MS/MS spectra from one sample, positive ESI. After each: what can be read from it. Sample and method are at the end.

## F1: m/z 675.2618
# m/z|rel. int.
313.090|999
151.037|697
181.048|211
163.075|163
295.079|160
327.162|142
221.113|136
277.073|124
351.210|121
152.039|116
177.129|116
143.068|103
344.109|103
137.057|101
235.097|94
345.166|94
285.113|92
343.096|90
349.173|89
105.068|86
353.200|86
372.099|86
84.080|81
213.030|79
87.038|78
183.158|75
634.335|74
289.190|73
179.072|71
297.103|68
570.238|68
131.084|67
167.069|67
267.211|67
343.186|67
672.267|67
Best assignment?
C34H43O14+; most likely C34H42O14 as [M+H]+. No structure assigned. Elutes at 3.5 min.
Ranked candidates for C34H42O14 [M+H]+: COc1cc(CC(CO)C(CO)Cc2ccc(OC3OC(COC(=O)c4ccc(O)c(OC)c4)C(O)C(O)C3O)c(OC)c2)ccc1O: 0.20; none of these: 0.80
Peak formulas, by exact mass: 163.075 C10H11O2+; 167.069 C9H11O3+; 181.048 C9H9O4+; 235.097 C13H15O4+; 267.211 C20H27+; 285.113 C17H17O4+; 295.079 C14H15O7+; 313.090 C14H17O8+; 327.162 C13H27O9+; 343.096 C22H15O4+; 345.166 C27H21+; 351.210 C27H27+

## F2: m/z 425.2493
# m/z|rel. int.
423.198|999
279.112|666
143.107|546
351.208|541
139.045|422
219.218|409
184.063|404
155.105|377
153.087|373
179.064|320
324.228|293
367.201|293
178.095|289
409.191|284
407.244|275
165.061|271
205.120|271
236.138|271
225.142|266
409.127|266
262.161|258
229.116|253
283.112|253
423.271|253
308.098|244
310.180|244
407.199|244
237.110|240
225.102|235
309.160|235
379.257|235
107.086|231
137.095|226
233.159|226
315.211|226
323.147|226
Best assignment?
Low-mass fragments fit 143.107 C8H15O2+, 107.086 C8H11+. Elutes at 3.6 min.

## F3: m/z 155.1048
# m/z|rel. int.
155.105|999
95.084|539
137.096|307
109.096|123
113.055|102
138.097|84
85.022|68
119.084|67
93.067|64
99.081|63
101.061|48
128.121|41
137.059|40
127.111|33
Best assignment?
Ion formula probably C7H16NaO2+. A better scan would help confirm this. Elutes at 3.6 min.
Peak formulas, by exact mass: 99.081 C6H11O+ (loss of CH5NaO); 155.105 C7H16NaO2+ (precursor)

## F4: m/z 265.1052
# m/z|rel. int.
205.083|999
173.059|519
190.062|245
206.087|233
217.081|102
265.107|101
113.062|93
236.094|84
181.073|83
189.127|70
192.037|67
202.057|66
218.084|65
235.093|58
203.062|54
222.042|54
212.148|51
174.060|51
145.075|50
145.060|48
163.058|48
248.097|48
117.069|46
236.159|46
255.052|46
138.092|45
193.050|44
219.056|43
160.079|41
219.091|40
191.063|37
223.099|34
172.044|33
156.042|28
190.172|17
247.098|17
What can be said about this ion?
The ion is C14H17O5+. A better scan would help confirm this. Much of the strong signal is not assigned to this ion. Elutes at 3.6 min.

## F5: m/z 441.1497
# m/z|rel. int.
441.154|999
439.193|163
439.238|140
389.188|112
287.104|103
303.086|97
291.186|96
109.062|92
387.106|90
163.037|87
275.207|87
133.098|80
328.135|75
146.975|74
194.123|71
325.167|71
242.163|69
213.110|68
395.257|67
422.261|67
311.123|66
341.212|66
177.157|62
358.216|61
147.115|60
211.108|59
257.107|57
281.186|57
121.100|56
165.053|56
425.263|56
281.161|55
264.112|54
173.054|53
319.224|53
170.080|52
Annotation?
Ion formula probably C22H26NaO8+. A better scan would help confirm this. Elutes at 3.6 min.

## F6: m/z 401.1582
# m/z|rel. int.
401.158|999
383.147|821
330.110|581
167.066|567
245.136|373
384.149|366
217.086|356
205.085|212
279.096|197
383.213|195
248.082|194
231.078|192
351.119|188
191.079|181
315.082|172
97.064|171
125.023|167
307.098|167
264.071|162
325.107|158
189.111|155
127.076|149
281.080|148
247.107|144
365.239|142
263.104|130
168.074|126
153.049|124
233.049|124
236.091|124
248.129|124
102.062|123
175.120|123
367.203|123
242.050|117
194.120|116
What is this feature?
Ion formula probably C22H25O7+. Much of the strong signal is not assigned to this ion. Elutes at 3.6 min.

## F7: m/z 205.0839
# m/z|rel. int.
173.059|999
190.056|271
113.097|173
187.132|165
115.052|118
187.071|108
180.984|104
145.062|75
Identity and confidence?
Ion formula probably C12H13O3+. A better scan would help confirm this. Elutes at 3.7 min.
Peak formulas, by exact mass: 173.059 C11H9O2+ (loss of CH4O)

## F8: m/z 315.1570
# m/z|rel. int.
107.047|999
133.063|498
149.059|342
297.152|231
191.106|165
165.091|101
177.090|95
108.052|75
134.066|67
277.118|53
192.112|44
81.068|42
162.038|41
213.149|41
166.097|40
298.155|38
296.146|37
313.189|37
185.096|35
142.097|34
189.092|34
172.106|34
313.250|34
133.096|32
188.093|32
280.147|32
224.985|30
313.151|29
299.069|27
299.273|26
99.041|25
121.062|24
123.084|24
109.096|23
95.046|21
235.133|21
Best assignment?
The ion is C19H23O4+. A better scan would help confirm this. Much of the strong signal is not assigned to this ion. Elutes at 3.7 min.

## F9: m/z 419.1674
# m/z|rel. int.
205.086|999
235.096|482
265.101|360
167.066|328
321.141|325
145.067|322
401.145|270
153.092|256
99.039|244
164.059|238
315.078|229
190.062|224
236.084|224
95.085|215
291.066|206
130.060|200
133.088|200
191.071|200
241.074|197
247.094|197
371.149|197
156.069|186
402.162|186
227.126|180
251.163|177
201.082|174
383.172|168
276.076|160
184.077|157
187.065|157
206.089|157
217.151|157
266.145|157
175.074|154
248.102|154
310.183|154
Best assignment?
The ion is C22H27O8+. A better scan would help confirm this. Much of the strong signal is not assigned to this ion. Elutes at 3.7 min.

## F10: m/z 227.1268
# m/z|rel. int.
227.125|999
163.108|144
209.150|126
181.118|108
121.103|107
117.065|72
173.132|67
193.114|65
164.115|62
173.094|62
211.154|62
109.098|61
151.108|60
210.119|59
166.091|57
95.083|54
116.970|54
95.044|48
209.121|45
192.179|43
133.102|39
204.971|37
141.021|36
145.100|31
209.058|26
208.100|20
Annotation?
Low-mass fragments fit 133.102 C10H13+. Elutes at 3.7 min.

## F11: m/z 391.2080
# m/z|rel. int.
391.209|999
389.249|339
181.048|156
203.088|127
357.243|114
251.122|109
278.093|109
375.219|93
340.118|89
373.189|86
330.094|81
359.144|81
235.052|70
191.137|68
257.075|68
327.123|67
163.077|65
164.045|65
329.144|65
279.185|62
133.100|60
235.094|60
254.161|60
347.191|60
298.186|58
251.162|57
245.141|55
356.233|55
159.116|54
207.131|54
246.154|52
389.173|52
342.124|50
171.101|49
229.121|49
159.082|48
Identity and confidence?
Ion formula probably C20H32NaO6+. A better scan would help confirm this. Elutes at 3.7 min.

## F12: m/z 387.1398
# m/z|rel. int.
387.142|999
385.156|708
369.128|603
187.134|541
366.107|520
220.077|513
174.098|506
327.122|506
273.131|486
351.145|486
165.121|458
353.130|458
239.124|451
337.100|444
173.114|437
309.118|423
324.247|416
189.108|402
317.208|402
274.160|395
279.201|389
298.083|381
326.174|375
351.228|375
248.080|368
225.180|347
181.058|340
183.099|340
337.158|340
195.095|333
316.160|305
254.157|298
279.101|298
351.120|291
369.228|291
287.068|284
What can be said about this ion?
Ion formula probably C21H23O7+. A better scan would help confirm this. Much of the strong signal is not assigned to this ion. Elutes at 3.7 min.

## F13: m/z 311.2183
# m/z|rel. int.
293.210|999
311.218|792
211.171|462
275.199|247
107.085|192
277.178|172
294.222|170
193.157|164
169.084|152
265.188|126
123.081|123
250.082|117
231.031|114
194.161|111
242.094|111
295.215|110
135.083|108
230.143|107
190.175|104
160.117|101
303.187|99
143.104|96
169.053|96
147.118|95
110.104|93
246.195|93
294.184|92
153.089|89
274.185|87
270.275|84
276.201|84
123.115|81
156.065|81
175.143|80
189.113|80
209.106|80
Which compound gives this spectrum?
The ion is C18H31O4+. A better scan would help confirm this. Elutes at 3.7 min.
Peak formulas, by exact mass: 107.085 C8H11+; 123.081 C8H11O+; 189.113 C9H17O4+; 193.157 C13H21O+; 275.199 C18H27O2+ (loss of 2 H2O); 277.178 C17H25O3+ (loss of CH6O); 293.210 C18H29O3+ (loss of H2O); 311.218 C18H31O4+ (precursor)

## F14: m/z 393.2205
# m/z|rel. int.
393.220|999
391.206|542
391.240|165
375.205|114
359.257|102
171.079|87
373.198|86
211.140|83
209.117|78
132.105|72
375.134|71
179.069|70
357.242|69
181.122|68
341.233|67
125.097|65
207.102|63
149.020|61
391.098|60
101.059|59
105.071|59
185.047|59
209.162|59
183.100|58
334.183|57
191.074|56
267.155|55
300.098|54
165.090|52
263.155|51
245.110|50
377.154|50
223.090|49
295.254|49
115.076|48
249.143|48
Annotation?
Mass differences fit HCl to 357.242. Low-mass fragments fit 125.097 C8H13O+, 105.071 C8H9+. Elutes at 3.8 min.

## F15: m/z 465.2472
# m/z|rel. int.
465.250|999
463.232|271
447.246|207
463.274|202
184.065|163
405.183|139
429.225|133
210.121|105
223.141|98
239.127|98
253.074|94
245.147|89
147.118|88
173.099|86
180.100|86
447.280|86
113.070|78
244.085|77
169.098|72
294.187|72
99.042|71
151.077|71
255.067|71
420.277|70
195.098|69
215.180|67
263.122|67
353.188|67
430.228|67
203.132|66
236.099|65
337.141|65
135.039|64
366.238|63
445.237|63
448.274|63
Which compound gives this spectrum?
Mass differences fit 2 H2O to 429.225. Low-mass fragments fit 147.118 C11H15+. Elutes at 3.8 min.

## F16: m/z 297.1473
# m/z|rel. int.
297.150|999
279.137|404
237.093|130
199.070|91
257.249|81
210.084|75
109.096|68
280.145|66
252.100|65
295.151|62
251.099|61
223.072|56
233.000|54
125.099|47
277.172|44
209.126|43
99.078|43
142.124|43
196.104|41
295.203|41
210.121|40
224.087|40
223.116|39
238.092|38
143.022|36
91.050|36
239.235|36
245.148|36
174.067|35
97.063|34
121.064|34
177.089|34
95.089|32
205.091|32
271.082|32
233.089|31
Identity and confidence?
Ion formula probably C19H21O3+. Elutes at 3.8 min.

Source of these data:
Species: Homo sapiens
Acquired on: maXis
Preparation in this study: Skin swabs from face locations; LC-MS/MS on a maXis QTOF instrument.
This injection: time: day 1, 0 hours after first use; treatment: Colgate facial cleanser; material: facial skin swab
Data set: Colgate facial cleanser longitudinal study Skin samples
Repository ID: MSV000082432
